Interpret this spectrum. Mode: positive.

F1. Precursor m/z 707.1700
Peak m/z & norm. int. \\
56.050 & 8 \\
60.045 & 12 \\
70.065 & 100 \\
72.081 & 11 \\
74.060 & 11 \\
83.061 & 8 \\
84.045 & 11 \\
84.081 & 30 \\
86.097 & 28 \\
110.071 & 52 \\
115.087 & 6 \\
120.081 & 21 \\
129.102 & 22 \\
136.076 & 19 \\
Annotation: By mass alone: 136.076 C8H10NO+, 129.102 C6H13N2O+, 120.081 C8H10N+, 115.087 C5H11N2O+, 110.071 C5H8N3+, 86.097 C5H12N+, 84.081 C5H10N+, 84.045 C4H6NO+, 83.061 C4H7N2+, 74.060 C3H8NO+, 72.081 C4H10N+, 70.065 C4H8N+, 60.045 C2H6NO+, 56.050 C3H6N+. Possible markers: 136.076 (tyrosine immonium), 120.081 (phenylalanine immonium), 110.071 (histidine immonium). Elutes at 195 s.

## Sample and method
Organism: Mus musculus
Mass spectrometer: Q Exactive
Preparation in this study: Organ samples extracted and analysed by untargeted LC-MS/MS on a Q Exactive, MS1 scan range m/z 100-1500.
Sex: female
Material: brain
Project: ABX 3D Mouse Plates 22-28
